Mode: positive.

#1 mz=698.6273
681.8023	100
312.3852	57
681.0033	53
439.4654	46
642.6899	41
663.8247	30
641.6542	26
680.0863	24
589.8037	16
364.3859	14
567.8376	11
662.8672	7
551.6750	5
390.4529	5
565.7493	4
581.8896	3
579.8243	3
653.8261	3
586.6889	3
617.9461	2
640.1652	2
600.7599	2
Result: Reads as inorganic or metal-containing ion. tR 3765 s.

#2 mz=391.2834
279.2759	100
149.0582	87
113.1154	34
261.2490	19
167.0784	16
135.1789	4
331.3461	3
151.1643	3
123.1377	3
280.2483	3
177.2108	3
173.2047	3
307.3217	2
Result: Best ion formula, uncertain: C24H39O4+. This scan alone may not settle the call. tR 3752 s.

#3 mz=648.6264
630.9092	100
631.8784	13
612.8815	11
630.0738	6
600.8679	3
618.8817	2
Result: The ion is C42H82NO3+. This scan alone may not settle the call. tR 3789 s.

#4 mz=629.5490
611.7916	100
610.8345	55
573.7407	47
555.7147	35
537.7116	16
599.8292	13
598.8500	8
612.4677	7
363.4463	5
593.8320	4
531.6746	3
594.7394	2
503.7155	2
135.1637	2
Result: Reads as inorganic or metal-containing ion. This scan alone may not settle the call. tR 3756 s.

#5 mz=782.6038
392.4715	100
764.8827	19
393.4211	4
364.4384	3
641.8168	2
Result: Best ion formula, uncertain: C45H85NO7P+. Much of the strong signal is not assigned to this ion. tR 3761 s.

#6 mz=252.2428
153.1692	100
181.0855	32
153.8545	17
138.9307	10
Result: The ion is C15H30N3+. This scan alone may not settle the call. Much of the strong signal is not assigned to this ion. tR 3767 s.

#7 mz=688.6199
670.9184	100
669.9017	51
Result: Reads as inorganic or metal-containing ion. This scan alone may not settle the call. tR 3792 s.

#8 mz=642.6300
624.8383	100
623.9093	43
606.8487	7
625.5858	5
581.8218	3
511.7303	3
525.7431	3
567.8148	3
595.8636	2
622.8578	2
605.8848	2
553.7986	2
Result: Reads as inorganic or metal-containing ion. tR 3792 s.

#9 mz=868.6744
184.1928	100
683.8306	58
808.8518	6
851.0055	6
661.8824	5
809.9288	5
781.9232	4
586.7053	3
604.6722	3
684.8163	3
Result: Best ion formula, uncertain: C50H95NO8P+. This scan alone may not settle the call. Much of the strong signal is not assigned to this ion. tR 3764 s.

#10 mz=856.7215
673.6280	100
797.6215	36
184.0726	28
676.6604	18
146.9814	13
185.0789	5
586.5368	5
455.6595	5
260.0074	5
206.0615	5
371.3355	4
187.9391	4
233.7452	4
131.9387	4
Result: Best ion formula, uncertain: C49H99N3O6P+. Another ion of the same compound would help confirm this. tR 3771 s.

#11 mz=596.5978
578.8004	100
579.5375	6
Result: Best ion formula, uncertain: C38H78NO3+. This scan alone may not settle the call. Much of the strong signal is not assigned to this ion. tR 3776 s.

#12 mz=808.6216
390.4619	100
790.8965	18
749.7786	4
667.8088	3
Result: Best ion formula, uncertain: C47H87NO7P+. This scan alone may not settle the call. Much of the strong signal is not assigned to this ion. tR 3743 s.

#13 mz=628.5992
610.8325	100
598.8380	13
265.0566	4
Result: Reads as inorganic or metal-containing ion. tR 3761 s.

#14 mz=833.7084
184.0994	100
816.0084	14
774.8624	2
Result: Best ion formula, uncertain: C47H98N2O7P+. This scan alone may not settle the call. tR 3755 s.
Fragment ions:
184.0994: C12H12N2+•

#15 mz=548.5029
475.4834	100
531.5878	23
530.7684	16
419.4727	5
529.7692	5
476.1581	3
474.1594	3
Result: Best ion formula, uncertain: C35H66NO3+. This scan alone may not settle the call. tR 3765 s.

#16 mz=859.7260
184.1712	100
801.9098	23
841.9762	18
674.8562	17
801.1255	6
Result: Best ion formula, uncertain: C49H100N2O7P+. This scan alone may not settle the call. tR 3747 s.

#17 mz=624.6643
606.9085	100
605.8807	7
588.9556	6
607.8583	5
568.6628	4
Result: Best ion formula, uncertain: C41H86NO2+. This scan alone may not settle the call. tR 3795 s.

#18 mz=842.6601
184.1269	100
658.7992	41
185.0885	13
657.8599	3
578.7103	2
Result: Best ion formula, uncertain: C48H93NO8P+. This scan alone may not settle the call. Much of the strong signal is not assigned to this ion. tR 3764 s.

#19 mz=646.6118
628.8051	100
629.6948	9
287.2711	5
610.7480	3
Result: The ion is C42H80NO3+. This scan alone may not settle the call. Much of the strong signal is not assigned to this ion. tR 3762 s.

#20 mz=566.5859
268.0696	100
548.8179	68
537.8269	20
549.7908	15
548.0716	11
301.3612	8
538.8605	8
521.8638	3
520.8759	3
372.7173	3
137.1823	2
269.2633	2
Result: Best ion formula, uncertain: C37H76NO2+. This scan alone may not settle the call. tR 3774 s.

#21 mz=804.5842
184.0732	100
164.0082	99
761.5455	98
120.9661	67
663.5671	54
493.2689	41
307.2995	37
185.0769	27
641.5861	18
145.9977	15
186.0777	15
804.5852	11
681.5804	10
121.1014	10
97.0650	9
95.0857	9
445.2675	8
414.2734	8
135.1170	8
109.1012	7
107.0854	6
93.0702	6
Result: Best ion formula, uncertain: C45H84NNaO7P+. Class: Glycerophospholipids. tR 3768 s.
Fragment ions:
93.0702: C7H9+
95.0857: C7H11+
97.0650: C6H9O+
107.0854: C8H11+
109.1012: C8H13+
121.1014: C9H13+
135.1170: C10H15+
145.9977: C2H6NNaO3P+
164.0082: C2H8NNaO4P+
307.2995: C21H39O+
414.2734: C20H42NNaO4P+
445.2675: C21H43NaO6P+
493.2689: C25H43NaO6P+
663.5671: C43H76NaO3+
761.5455: C43H79NaO7P+
804.5852: C45H84NNaO7P+ precursor

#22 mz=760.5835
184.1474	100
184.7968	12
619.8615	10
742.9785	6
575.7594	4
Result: Best ion formula, uncertain: C42H83NO8P+. This scan alone may not settle the call. tR 3778 s.

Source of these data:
Species: Homo sapiens
MS platform: LTQ Orbitrap Velos
Study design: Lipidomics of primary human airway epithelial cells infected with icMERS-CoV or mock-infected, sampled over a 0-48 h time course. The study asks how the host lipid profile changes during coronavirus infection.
Treatment: mock infection
Method: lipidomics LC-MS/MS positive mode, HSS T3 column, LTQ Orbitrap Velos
Time: 0 h
Material: primary human airway epithelial cells
Title: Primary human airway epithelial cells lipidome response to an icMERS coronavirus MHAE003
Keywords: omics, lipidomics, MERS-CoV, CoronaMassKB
